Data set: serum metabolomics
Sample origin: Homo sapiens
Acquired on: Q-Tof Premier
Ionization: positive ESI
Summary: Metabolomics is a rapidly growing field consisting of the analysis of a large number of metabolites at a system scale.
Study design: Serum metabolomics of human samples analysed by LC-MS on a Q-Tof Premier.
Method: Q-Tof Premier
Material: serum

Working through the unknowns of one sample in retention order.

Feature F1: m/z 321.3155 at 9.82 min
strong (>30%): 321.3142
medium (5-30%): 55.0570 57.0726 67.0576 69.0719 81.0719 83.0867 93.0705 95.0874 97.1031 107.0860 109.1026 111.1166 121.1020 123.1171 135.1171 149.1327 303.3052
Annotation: C22H41O+; most likely C22H42O2 as [M+H-H2O]+. No structure assigned. Class: Fatty Acyls. Confidence 0.88.
Annotated peaks: 83.0867: C6H11+; 93.0705: C7H9+; 107.0860: C8H11+; 109.1026: C8H13+; 111.1166: C8H15+; 121.1020: C9H13+; 123.1171: C9H15+; 135.1171: C10H15+; 149.1327: C11H17+; 303.3052: C22H39+ loss of H2O; 321.3142: C22H41O+ (precursor)

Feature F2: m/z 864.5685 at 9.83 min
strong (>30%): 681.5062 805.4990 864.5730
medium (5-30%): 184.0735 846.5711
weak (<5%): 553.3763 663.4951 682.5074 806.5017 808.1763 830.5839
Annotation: Ion formula probably C46H84NNaO10P+. Class: Glycerophospholipids. Confidence 0.55.
Annotated peaks: 805.4990: C43H75NaO10P+ loss of C3H9N; 846.5711: C46H82NNaO9P+ loss of H2O; 864.5730: C46H84NNaO10P+ (precursor)

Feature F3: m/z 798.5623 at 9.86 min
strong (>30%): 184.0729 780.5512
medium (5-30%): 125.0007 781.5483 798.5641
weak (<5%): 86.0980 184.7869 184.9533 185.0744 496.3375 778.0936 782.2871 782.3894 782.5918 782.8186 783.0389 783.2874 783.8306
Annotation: Probably PC 36:4;O, C44H80NO9P, as [M+H]+. A better scan would help confirm this. Confidence 0.85.
Annotated peaks: 125.0007: C2H6O4P+; 184.0729: C5H15NO4P+; 780.5512: C44H79NO8P+ loss of H2O; 798.5641: C44H81NO9P+ (precursor)

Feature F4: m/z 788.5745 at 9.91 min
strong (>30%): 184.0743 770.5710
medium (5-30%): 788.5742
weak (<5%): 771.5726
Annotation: C43H83NO9P+; most likely C43H82NO9P as [M+H]+. No structure assigned. Class: Glycerophospholipids. Confidence 0.79.
Annotated peaks: 184.0743: C5H15NO4P+; 770.5710: C43H81NO8P+ loss of H2O; 788.5742: C43H83NO9P+ (precursor)

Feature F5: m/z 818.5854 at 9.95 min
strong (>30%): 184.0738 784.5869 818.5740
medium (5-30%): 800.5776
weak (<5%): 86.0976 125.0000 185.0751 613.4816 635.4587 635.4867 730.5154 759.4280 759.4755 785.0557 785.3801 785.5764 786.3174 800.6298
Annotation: Ion formula probably C44H85NO10P+.

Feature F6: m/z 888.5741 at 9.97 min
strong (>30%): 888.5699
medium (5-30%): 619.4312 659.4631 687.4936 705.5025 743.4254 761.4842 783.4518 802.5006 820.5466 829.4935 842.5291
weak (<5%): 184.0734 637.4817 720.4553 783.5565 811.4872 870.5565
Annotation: Ion formula probably C48H84NNaO10P+. Confidence 0.52.
Annotated peaks: 720.4553: C38H68NNaO8P+; 743.4254: C40H65NaO9P+; 761.4842: C43H70O9P+; 842.5291: C46H78NNaO9P+ loss of C2H6O; 888.5699: C48H84NNaO10P+ (precursor)
Chance of each structure for C48H84NO10P [M+Na]+: CCC=CCC(O)C=CC=CCCCCCCCC(=O)OC(COC(=O)CCCCCCCCCCc1oc(CCCCC)c(C)c1C)COP(=O)([O-])OCC[N+](C)(C)C (0.06); CCC=CCC(O)C=CC=CCCCCCCCC(=O)OCC(COP(=O)([O-])OCC[N+](C)(C)C)OC(=O)CCCCCCCCCCc1oc(CCCCC)c(C)c1C (0.05); CCCCCCCCC=CCC=CC=CC(O)CCCC(=O)OCC(COP(=O)([O-])OCC[N+](C)(C)C)OC(=O)CCCCCCCCc1oc(CCCCC)c(C)c1C (0.04); CCCCCCCCC=CCC=CC=CC(O)CCCC(=O)OC(COC(=O)CCCCCCCCc1oc(CCCCC)c(C)c1C)COP(=O)([O-])OCC[N+](C)(C)C (0.03); CCCCCCCCC=CCC=CC=CC(O)CCCC(=O)OCC(COP(=O)([O-])OCC[N+](C)(C)C)OC(=O)CCCCCCCCCCc1oc(CCC)c(C)c1C (0.03); not listed (0.79)

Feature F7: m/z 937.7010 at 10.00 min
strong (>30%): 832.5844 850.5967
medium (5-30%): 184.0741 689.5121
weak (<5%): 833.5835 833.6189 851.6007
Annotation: Ion formula probably C53H98N2O9P+. Some main peaks are unassigned, so the spectrum may be mixed.

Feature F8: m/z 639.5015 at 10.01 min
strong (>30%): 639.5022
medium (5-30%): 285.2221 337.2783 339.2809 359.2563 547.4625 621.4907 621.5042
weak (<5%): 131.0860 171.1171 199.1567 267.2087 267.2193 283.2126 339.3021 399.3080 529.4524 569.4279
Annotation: Ion formula probably C41H67O5+. A better scan would help confirm this.

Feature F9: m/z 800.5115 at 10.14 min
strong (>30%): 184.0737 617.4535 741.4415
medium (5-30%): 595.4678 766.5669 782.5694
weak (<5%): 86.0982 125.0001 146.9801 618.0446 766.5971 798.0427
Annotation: Ion formula probably C44H76NNaO8P+. Class: Glycerophospholipids. Confidence 0.77.

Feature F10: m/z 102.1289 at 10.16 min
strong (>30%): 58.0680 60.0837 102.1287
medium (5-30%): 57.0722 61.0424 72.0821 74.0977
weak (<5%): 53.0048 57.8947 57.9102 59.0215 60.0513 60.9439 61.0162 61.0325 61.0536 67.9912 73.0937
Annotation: Losses from the precursor: C2H4 to 74.0977. Fragments with one fitting formula: 74.0977 C4H12N+, 72.0821 C4H10N+.

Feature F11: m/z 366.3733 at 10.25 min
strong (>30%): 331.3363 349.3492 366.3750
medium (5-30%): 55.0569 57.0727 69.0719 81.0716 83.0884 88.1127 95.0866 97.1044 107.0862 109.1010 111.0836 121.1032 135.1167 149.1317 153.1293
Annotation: A weak lead: FA 24:1 amide, C24H47NO, [M+H]+. Confidence 0.51.
Annotated peaks: 81.0716: C6H9+; 88.1127: C5H14N+; 95.0866: C7H11+; 107.0862: C8H11+; 109.1010: C8H13+; 135.1167: C10H15+; 149.1317: C11H17+; 153.1293: C10H17O+; 331.3363: C24H43+ loss of H2O + NH3; 349.3492: C24H45O+ loss of NH3; 366.3750: C24H48NO+ (precursor)

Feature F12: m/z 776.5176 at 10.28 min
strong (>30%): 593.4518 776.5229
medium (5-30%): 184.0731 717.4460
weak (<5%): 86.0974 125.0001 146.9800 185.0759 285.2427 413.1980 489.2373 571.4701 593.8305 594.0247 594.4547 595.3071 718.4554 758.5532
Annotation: A weak lead: PC 34:4, C42H76NO8P, [M+Na]+. Confidence 0.52.
Annotated peaks: 717.4460: C39H67NaO8P+ loss of C3H9N; 776.5229: C42H76NNaO8P+ (precursor)

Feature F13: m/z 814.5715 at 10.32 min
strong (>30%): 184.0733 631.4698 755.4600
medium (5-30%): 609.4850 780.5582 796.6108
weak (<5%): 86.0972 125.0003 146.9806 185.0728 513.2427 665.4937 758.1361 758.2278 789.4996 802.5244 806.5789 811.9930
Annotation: C48H81NO7P+; most likely C48H82NO8P as [M+H-H2O]+. No structure assigned. Confidence 0.73.
Annotated peaks: 184.0733: C5H15NO4P+

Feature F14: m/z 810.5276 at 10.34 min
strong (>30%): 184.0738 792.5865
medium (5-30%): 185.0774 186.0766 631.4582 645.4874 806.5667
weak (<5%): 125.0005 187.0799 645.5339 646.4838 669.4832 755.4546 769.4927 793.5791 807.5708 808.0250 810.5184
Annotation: Ion formula C44H77NO10P+; adduct and structure open.

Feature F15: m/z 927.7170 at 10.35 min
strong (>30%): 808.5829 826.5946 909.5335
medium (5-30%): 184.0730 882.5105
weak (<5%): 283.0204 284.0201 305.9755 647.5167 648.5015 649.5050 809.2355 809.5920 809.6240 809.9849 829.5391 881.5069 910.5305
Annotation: Ion formula probably C52H100N2O9P+. Some main peaks are unassigned, so the spectrum may be mixed.

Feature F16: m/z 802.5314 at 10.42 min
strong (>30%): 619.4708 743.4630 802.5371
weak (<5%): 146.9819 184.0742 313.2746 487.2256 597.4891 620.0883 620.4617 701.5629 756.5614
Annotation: Probably PC 36:5, C44H78NO8P, as [M+Na]+. Confidence 0.86.
Annotated peaks: 146.9819: C2H5NaO4P+; 743.4630: C41H69NaO8P+ loss of C3H9N; 802.5371: C44H78NNaO8P+ (precursor)

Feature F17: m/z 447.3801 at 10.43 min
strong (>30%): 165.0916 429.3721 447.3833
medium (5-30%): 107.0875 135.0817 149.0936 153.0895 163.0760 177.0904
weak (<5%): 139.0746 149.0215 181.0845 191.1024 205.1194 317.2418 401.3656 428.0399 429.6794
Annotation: C29H51O3+; most likely C29H50O3 as [M+H]+. No structure assigned. Class: Prenol lipids. Confidence 0.85.
Annotated peaks: 135.0817: C9H11O+; 139.0746: C8H11O2+; 163.0760: C10H11O2+; 165.0916: C10H13O2+; 177.0904: C11H13O2+; 429.3721: C29H49O2+ loss of H2O; 447.3833: C29H51O3+ (precursor)
Chance of each structure for C29H50O3 [M+H]+: Tocopherylquinone, CC1=C(C)C(=O)C(CCC(C)(O)CCCC(C)CCCC(C)CCCC(C)C)=C(C)C1=O (0.50); CC1=C(C)C(=O)C2(CCC(C)CCCC(C)CCCC(C)CCCC(C)C)OC2(C)C1=O (0.06); CC1=C(C)C2=C(CCC(C)(CCCC(C)CCCC(C)CCCC(C)C)O2)C(C)(O)C1=O (0.06); Cc1c(O)c(C)c2c(c1CO)OC(C)(CCCC(C)CCCC(C)CCCC(C)C)CC2 (0.05); CC1=C(C)C(C)(O)C(=O)C2=C1OC(C)(CCCC(C)CCCC(C)CCCC(C)C)CC2 (0.04); not listed (0.29)

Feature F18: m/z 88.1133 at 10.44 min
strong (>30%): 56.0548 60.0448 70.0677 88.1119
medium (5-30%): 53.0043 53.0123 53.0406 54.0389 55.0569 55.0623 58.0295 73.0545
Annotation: Not annotated.

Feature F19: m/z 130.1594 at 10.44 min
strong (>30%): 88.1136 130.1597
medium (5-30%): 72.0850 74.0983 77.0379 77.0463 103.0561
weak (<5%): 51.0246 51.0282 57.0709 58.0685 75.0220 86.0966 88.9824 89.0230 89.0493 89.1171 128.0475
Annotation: Losses from the precursor: C3H6 to 88.1136, C4H8 to 74.0983. Fragments with one fitting formula: 88.1136 C5H14N+. Ranked ion formulas (unconfirmed): C8H20N+ 0.23.

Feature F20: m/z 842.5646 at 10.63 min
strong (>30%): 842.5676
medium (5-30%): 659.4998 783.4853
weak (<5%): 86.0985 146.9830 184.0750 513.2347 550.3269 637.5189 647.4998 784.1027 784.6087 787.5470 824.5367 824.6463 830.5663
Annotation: C47H82NNaO8P+; most likely C47H82NO8P as [M+Na]+. No structure assigned. A better scan would help confirm this. Confidence 0.87.
Annotated peaks: 146.9830: C2H5NaO4P+; 842.5676: C47H82NNaO8P+ (precursor)

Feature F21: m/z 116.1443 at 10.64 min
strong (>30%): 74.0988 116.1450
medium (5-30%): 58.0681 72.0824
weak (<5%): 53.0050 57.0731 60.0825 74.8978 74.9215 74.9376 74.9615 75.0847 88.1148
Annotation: Ion formula probably C7H18N+. Some main peaks are unassigned, so the spectrum may be mixed.

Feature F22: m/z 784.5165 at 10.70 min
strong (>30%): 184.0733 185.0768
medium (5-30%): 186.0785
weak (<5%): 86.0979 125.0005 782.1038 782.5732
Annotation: A weak lead: PC 34:5;O2, C42H74NO10P, [M+H]+. Confidence 0.61.
Annotated peaks: 184.0733: C5H15NO4P+

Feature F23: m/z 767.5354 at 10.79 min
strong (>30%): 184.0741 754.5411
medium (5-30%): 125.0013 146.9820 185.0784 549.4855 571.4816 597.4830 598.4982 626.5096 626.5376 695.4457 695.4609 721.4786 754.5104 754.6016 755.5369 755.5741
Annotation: Ion formula probably C42H76N2O8P+. Confidence 0.59.
Annotated peaks: 125.0013: C2H6O4P+; 184.0741: C5H15NO4P+; 598.4982: C35H69NO4P+; 695.4457: C37H64N2O8P+ loss of C5H12; 721.4786: C41H70O8P+ loss of CH6N2

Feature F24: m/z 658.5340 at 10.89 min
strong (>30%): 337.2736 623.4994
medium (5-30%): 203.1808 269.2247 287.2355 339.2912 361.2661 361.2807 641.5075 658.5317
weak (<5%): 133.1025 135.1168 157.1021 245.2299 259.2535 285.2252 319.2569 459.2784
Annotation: Ion formula probably C41H72NO5+.
Annotated peaks: 135.1168: C10H15+; 203.1808: C15H23+; 337.2736: C21H37O3+; 339.2912: C21H39O3+

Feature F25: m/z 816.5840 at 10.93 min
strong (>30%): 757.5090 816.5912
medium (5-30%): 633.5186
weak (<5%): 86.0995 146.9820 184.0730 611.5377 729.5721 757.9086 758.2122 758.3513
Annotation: Ion formula C46H84NNaO7P+; adduct and structure open.
